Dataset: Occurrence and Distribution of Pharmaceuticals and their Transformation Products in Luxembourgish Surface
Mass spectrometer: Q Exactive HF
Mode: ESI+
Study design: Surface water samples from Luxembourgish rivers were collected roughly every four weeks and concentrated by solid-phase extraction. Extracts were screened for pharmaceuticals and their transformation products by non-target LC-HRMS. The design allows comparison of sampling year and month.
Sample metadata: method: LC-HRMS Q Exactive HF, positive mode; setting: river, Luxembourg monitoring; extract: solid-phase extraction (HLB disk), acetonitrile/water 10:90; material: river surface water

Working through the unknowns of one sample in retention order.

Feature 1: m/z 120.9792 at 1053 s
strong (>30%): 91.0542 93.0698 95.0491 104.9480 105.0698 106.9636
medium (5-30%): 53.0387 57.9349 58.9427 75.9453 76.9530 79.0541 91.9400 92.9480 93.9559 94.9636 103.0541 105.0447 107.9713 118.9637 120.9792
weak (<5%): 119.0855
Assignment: Likely nickel adduct ion: NiC2H7O2+. Estimated probability 0.88.

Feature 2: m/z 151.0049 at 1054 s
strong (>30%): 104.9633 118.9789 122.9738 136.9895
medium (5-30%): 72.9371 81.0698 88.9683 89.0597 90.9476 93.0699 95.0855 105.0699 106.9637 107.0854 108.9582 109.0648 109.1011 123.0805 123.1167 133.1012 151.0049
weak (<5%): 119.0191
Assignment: Reads as inorganic or metal-containing ion. Estimated probability 0.80.

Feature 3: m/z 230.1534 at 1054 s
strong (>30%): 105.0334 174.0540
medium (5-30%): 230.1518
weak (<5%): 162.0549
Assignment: Tentative composition C15H20NO+. This ion alone may not settle the call. Some main peaks are unassigned, so the spectrum may be mixed.

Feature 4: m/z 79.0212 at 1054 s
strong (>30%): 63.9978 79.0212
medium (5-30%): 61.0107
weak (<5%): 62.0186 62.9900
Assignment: Mass differences fit H2O to 61.0107. C2H6OS, seen as [M+H]+; assigned to Dimethyl sulfoxide, C[S+](C)[O-]. Estimated probability 0.90.
Chance of each structure for C2H6OS [M+H]+: 0.90 Dimethyl sulfoxide, C[S+](C)[O-]; 0.10 other

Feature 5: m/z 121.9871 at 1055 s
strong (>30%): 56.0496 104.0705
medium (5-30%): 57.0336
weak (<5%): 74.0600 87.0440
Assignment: Reads as inorganic or metal-containing ion. This scan alone may not settle the call. Estimated probability 0.77.

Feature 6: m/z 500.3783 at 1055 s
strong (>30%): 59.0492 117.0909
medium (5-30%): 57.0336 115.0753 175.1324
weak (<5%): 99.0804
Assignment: Main product ions: 117.0909 C6H13O2+, 59.0492 C3H7O+, 57.0336 C3H5O+. Likely PPG (8), CC(O)COC(C)COC(C)COC(C)COC(C)COC(C)COC(C)COC(C)CO (C24H50O9, [M+NH4]+). Likely class: Organooxygen compounds. Estimated probability 0.72.
Chance of each structure for C24H50O9 [M+NH4]+: 0.72 PPG (8), CC(O)COC(C)COC(C)COC(C)COC(C)COC(C)COC(C)COC(C)CO; 0.06 CC(O)COC(C)COC(C)COC(C)COCC(C)OCC(C)OCC(C)OCC(C)O; 0.22 other

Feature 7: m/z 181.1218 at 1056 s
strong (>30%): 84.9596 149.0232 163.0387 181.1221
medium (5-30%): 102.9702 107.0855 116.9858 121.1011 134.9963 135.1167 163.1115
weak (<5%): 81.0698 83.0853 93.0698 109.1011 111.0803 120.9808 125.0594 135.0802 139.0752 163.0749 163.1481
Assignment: Mass differences fit H2O to 163.1115, CH2O2 to 135.1167, C2H4O2 to 121.1011. Fragments: 163.1115 C11H15O+, 121.1011 C9H13+. C11H17O2+; most likely C11H16O2 as [M+H]+. No structure assigned. Some main peaks are unassigned, so the spectrum may be mixed.

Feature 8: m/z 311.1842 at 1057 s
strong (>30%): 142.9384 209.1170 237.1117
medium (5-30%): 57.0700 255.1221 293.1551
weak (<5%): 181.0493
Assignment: Mass differences fit C4H8 to 255.1221. C17H27O5+; most likely C17H26O5 as [M+H]+. No structure assigned. This scan alone may not settle the call. Estimated probability 0.79.

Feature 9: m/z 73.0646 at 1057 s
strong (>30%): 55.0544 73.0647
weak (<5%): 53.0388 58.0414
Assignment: Mass differences fit H2O to 55.0544. C4H9O+; most likely C4H8O as [M+H]+. No structure assigned. Likely class: Organooxygen compounds. Estimated probability 0.95.
Chance of each structure for C4H8O [M+H]+: 0.47 Butanone, CCC(C)=O; 0.11 2-methylpropanal, CC(C)C=O; 0.42 other

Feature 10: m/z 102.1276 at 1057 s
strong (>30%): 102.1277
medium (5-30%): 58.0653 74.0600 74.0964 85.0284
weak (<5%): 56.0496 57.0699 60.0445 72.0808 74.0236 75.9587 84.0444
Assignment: Mass differences fit C2H4 to 74.0964. Assigned ions: 74.0964 C4H12N+, 72.0808 C4H10N+, 58.0653 C3H8N+. [M+H]+ of C6H15N; best candidate, uncertain: Triethylamine, CCN(CC)CC. Likely class: Organonitrogen compounds. Estimated probability 0.56.
Chance of each structure for C6H15N [M+H]+: 0.56 Triethylamine, CCN(CC)CC; 0.44 other

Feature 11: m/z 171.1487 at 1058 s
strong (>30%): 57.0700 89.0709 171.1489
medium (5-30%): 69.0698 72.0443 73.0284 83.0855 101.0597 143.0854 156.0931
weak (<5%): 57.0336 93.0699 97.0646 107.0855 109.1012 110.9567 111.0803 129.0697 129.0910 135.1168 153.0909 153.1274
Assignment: Tentatively 3-Cyclohexyl-1,1-dimethylurea, CN(C)C(=O)NC1CCCCC1 or a related isomer (C9H18N2O, [M+H]+). Estimated probability 0.50.
Chance of each structure for C9H18N2O [M+H]+: 0.32 3-Cyclohexyl-1,1-dimethylurea, CN(C)C(=O)NC1CCCCC1; 0.68 other

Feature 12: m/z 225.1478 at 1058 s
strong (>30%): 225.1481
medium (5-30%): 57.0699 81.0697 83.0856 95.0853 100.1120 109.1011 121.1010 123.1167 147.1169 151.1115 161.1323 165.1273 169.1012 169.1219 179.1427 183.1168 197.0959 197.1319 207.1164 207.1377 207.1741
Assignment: Mass differences fit H2O to 207.1377, CH2O2 to 179.1427, C2H4O2 to 165.1273, CH2O2 + H2O to 161.1323. Fragments: 207.1377 C13H19O2+, 179.1427 C12H19O+, 151.1115 C10H15O+, 123.1167 C9H15+, 109.1011 C8H13+, 83.0856 C6H11+. Tentative composition C13H21O3+. Estimated probability 0.88.

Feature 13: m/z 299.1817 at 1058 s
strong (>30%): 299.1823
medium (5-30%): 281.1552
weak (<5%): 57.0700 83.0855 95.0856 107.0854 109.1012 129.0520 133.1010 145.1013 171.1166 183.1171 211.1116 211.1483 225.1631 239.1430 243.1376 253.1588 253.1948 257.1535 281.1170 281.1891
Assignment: By mass alone: 107.0854 C8H11+, 95.0856 C7H11+, 57.0700 C4H9+.

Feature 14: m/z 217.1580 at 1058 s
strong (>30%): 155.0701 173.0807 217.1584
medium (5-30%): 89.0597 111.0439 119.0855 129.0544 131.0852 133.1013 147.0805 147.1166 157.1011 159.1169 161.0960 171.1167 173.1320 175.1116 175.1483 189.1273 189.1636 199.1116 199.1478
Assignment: Mass differences fit H2O to 199.1478, C2H4 to 189.1273, C2H6O to 171.1167, C4H8 to 161.0960. Main product ions: 199.1478 C15H19+, 171.1167 C13H15+, 161.0960 C11H13O+, 157.1011 C12H13+. Ion formula C15H21O+; adduct and structure open. Estimated probability 0.99.

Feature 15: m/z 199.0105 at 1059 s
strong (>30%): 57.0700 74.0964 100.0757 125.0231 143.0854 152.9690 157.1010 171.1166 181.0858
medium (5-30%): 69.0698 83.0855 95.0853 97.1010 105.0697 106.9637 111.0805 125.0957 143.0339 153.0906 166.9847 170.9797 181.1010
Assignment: Likely nickel adduct ion: NiC4H13O5+. This scan alone may not settle the call. Estimated probability 0.72.

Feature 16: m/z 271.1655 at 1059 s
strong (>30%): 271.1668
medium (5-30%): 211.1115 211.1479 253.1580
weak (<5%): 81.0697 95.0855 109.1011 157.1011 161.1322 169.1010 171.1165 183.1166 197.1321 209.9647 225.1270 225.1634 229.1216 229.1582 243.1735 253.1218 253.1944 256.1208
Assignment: Ion formula C16H24NaO2+; adduct and structure open. This ion alone may not settle the call. Estimated probability 0.91.

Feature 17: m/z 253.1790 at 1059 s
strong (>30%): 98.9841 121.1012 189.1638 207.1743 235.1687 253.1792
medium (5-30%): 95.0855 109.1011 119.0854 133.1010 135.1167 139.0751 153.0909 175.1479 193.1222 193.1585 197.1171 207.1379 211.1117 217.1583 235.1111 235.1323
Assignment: Mass differences fit H2O to 235.1687, CH2O2 to 207.1743, C2H6O to 207.1379, CH2O2 + H2O to 189.1638. Fragments: 235.1687 C15H23O2+, 207.1743 C14H23O+, 189.1638 C14H21+, 175.1479 C13H19+, 121.1012 C9H13+, 95.0855 C7H11+. C15H25O3+; most likely C15H24O3 as [M+H]+. No structure assigned. Estimated probability 0.92.

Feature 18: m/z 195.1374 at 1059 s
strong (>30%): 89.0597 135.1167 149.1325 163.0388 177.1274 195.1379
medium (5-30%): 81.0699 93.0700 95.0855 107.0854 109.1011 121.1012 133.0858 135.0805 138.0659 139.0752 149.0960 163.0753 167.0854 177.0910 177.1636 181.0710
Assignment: Mass differences fit H2O to 177.1274, CH2O2 to 149.1325, C4H8 to 139.0752, C2H4O2 to 135.1167. Peaks explained: 177.1274 C12H17O+, 149.1325 C11H17+, 135.1167 C10H15+, 121.1012 C9H13+, 107.0854 C8H11+, 93.0700 C7H9+. C12H19O2+; most likely C12H18O2 as [M+H]+. No structure assigned. Estimated probability 0.89.

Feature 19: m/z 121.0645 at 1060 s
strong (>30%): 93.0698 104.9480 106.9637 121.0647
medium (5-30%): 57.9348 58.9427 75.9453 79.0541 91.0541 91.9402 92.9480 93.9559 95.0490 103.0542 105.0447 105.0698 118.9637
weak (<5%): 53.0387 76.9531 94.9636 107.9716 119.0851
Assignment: Mass differences fit H2O to 103.0542, CO to 93.0698, CH2O to 91.0541. Peaks explained: 95.0490 C6H7O+, 93.0698 C7H9+, 91.0541 C7H7+. Ion formula C8H9O+; adduct and structure open.

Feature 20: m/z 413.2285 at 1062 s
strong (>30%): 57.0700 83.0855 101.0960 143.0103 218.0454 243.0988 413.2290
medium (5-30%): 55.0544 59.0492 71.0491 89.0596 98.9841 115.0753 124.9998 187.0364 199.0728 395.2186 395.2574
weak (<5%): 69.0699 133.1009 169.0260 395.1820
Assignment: Fragments: 101.0960 C6H13O+, 57.0700 C4H9+. C18H38O8P+; most likely C18H37O8P as [M+H]+. No structure assigned. Estimated probability 0.95.
Chance of each structure for C18H37O8P [M+H]+: 0.11 bis(2-butoxyethyl) 2-(4-oxobutoxy)ethyl phosphate, CCCCOCCOP(=O)(OCCOCCCC)OCCOCCCC=O; 0.08 CCCCOCCOP(=O)(OCCOCCCC)OCCOCCC(C)=O (in silico); 0.81 other

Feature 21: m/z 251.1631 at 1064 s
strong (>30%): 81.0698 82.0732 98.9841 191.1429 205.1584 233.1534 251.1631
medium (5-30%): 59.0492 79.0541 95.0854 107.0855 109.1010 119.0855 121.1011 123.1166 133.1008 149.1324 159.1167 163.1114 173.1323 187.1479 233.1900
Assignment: Mass differences fit H2O to 233.1534, CH2O2 to 205.1584, C2H4O2 to 191.1429, CH2O2 + H2O to 187.1479. Fragments: 233.1534 C15H21O2+, 205.1584 C14H21O+, 191.1429 C13H19O+, 81.0698 C6H9+. C15H23O3+; most likely C15H22O3 as [M+H]+. No structure assigned. Estimated probability 0.93.

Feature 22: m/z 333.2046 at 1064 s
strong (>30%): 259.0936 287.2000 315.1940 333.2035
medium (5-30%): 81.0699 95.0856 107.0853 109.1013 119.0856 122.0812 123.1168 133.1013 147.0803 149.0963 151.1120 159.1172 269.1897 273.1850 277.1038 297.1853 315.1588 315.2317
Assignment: Mass differences fit H2O to 315.1940, CH2O2 to 287.2000, CH2O2 + H2O to 269.1897. By mass alone: 149.0963 C10H13O+, 109.1013 C8H13+, 107.0853 C8H11+.
